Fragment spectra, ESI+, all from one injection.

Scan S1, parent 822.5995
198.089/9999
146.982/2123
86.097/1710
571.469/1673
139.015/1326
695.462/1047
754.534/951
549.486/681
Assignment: Best ion formula, uncertain: C47H85NO8P+. It comes off at 15.5 min.

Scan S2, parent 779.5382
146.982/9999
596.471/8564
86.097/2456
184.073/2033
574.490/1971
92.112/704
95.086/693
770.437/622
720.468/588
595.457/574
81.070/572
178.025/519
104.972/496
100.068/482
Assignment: A weak lead: PC 34:3, C42H78NO8P, [M+Na]+. What was isolated is the M+1 isotope of that ion. (p = 0.68). It comes off at 15.8 min.

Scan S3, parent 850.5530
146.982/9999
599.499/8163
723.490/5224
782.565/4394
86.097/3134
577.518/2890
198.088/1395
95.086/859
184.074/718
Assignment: Fragments with one fitting formula: 95.086 C7H11+, 86.097 C5H12N+. It comes off at 15.8 min.

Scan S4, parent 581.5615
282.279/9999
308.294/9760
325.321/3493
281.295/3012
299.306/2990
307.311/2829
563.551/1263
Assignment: Ion C36H73N2O3+, likely [M+H]+ of C36H72N2O3; structure open. It comes off at 15.9 min.

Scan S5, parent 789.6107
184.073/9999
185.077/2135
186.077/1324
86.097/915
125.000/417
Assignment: Best ion formula, uncertain: C43H86N2O8P+. This ion alone may not settle the call. (p = 0.84). It comes off at 15.8 min.

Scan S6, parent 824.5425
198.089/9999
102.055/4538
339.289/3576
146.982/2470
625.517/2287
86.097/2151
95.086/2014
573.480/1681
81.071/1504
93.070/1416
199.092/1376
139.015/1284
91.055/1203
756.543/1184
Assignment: Ion C45H79NO10P+, likely [M+H]+ of C45H78NO10P; structure open. Class: Glycerophospholipids. (p = 0.86). It comes off at 15.5 min.
Chance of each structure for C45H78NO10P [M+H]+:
CCCCCC=CCC=CCC=CCC=CCCCC(=O)OCC(COP(=O)(O)OCCNCC(=O)O)OC(=O)CCCCCCCC=CCCCCCCCC: 0.13
CCCCCC=CCC=CCC=CCC=CCCCC(=O)OC(COC(=O)CCCCCCCC=CCCCCCCCC)COP(=O)(O)OCCNCC(=O)O (in silico): 0.08
not listed: 0.79

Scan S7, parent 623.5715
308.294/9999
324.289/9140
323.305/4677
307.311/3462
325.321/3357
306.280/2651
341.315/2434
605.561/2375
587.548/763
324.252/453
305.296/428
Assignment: Ion C38H75N2O4+, likely [M+H]+ of C38H74N2O4; structure open. It comes off at 16.0 min.

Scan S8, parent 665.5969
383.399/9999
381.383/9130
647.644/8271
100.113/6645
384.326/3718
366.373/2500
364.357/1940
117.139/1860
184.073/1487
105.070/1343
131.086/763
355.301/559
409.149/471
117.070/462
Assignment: Fragments with one fitting formula: 117.139 C6H17N2+, 105.070 C8H9+, 100.113 C6H14N+. It comes off at 15.6 min.

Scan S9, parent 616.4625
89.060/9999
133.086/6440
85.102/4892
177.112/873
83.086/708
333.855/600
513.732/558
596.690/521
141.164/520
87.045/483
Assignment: Tentatively CCCCCCCCCCOCCOCCOCCOCCOCCOCCOCCOCCOCCOCCO or a related isomer (C30H62O11, [M+NH4]+). Class: Organooxygen compounds. (p = 0.52). It comes off at 15.8 min.
Chance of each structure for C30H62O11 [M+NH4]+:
CCCCCCCCCCOCCOCCOCCOCCOCCOCCOCCOCCOCCOCCO: 0.37
not listed: 0.63

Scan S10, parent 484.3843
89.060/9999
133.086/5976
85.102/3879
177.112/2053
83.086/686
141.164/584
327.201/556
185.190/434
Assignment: Tentatively CCCCCCCCCCOCCOCCOCCOCCOCCOCCOCCO or a related isomer (C24H50O8, [M+NH4]+). Class: Organooxygen compounds. (p = 0.54). It comes off at 15.7 min.
Chance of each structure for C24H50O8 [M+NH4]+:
CCCCCCCCCCOCCOCCOCCOCCOCCOCCOCCO: 0.54
not listed: 0.46

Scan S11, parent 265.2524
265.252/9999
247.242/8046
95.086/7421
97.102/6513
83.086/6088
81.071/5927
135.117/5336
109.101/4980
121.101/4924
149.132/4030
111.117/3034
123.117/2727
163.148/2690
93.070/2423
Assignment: The ion is C18H33O+. Class: Fatty Acyls. (p = 1.00). It comes off at 15.4 min.

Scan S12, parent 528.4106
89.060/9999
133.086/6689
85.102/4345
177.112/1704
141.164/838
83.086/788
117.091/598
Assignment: Tentatively CCCCCCCCCCOCCOCCOCCOCCOCCOCCOCCOCCO or a related isomer (C26H54O9, [M+NH4]+). Class: Organooxygen compounds. (p = 0.70). It comes off at 16.0 min.
Chance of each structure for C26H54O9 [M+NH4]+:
CCCCCCCCCCOCCOCCOCCOCCOCCOCCOCCOCCO: 0.70
not listed: 0.30

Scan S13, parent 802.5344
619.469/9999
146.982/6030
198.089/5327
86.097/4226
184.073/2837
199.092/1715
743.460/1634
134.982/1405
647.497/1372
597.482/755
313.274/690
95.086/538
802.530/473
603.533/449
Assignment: A weak lead: PC 36:5, C44H78NO8P, [M+Na]+. A better scan would help confirm this. (p = 0.66). It comes off at 15.6 min.

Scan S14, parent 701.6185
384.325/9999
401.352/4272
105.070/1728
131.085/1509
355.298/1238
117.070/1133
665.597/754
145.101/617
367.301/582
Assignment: Best ion formula, uncertain: C44H81N2O4+. Class: Fatty Acyls. (p = 0.67). It comes off at 15.5 min.
Chance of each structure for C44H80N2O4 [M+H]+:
CCCCCCC(O)CCCCCCCCCCC(=O)NCc1cccc(CNC(=O)CCCCCCCCCCC(O)CCCCCC)c1: 0.42
not listed: 0.58

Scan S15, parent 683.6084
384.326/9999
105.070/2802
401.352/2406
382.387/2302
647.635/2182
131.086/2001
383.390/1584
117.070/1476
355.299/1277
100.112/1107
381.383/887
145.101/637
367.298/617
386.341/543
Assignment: Mass differences fit HCl to 647.635. Fragments with one fitting formula: 131.086 C10H11+, 117.070 C9H9+, 105.070 C8H9+. It comes off at 15.5 min.

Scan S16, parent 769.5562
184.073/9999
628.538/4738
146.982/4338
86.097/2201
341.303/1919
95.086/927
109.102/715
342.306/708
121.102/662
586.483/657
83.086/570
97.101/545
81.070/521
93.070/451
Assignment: Mass differences fit C2H8NO4P to 628.538. Fragments with one fitting formula: 109.102 C8H13+, 95.086 C7H11+, 86.097 C5H12N+. It comes off at 15.7 min.

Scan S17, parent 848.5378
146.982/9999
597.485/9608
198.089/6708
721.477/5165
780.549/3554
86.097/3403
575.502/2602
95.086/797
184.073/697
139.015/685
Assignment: Fragments with one fitting formula: 95.086 C7H11+, 86.097 C5H12N+. It comes off at 15.8 min.

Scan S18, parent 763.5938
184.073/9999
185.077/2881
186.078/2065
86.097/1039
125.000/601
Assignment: Best ion formula, uncertain: C41H84N2O8P+. (p = 0.68). It comes off at 15.6 min.

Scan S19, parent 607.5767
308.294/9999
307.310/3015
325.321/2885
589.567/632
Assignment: Ion C38H75N2O3+, likely [M+H]+ of C38H74N2O3; structure open. It comes off at 15.5 min.

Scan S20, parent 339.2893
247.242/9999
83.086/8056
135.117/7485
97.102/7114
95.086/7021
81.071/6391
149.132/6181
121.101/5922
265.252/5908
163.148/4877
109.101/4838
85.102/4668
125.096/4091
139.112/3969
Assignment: The ion is C21H39O3+. Class: Glycerolipids. Possibly formed in the source. (p = 1.00). It comes off at 15.9 min.

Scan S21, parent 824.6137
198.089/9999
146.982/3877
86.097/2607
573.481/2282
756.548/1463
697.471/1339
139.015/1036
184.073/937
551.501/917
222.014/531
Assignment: Best ion formula, uncertain: C47H87NO8P+. It comes off at 15.9 min.

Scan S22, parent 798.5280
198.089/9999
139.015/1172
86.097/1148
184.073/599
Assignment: Best ion formula, uncertain: C43H77NO10P+. (p = 0.65). It comes off at 15.9 min.

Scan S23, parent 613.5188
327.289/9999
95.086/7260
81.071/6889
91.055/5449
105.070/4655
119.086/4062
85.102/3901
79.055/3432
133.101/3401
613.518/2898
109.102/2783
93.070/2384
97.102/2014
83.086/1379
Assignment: The ion is C40H69O4+. Class: Glycerolipids. (p = 1.00). It comes off at 15.7 min.

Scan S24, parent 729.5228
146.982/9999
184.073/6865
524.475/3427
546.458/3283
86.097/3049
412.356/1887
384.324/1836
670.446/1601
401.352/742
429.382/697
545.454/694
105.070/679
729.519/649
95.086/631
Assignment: Tentatively CCCCCCCCCCCCCC(=O)OCC(OC(=O)CCCCCCCCCCCCC)C(CC)OP(=O)([O-])OCC[N+](C)(C)C or a related isomer (C38H76NO8P, [M+Na]+). Class: Glycerophospholipids. What was isolated is the M+1 isotope of that ion. (p = 0.52). It comes off at 15.9 min.

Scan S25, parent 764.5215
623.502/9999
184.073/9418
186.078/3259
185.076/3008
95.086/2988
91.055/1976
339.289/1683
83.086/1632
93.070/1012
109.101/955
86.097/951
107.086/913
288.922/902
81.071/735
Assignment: The ion is C43H75NO8P+. Class: Glycerophospholipids. (p = 0.99). It comes off at 15.5 min.

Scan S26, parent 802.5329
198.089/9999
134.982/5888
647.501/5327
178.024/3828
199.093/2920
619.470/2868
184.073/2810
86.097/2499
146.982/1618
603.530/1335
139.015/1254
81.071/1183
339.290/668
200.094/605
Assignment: Fragments with one fitting formula: 86.097 C5H12N+, 81.071 C6H9+. It comes off at 16.0 min.

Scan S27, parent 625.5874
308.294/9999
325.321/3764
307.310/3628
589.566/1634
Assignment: The ion is C38H77N2O4+. It comes off at 15.5 min.

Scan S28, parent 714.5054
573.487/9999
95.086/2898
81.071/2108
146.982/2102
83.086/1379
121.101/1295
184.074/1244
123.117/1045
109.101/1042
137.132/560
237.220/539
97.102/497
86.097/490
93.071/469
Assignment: The ion is C39H73NO8P+. It comes off at 15.7 min.

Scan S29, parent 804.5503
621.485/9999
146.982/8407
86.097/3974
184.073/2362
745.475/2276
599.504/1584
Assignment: The ion is C44H80NNaO8P+. Class: Glycerophospholipids. (p = 0.99). It comes off at 15.7 min.

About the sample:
Organism: Homo sapiens
Instrument: Exactive (Thermo Scientific)
Study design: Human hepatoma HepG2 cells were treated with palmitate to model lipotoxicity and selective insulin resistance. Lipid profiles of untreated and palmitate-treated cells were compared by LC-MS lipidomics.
Strain: HepG2
Extract: chloroform/methanol
Material: hepatoma cells
Treatment: untreated control
Data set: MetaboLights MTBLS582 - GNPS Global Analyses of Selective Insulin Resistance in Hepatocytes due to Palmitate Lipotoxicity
Keywords: Homo sapiens
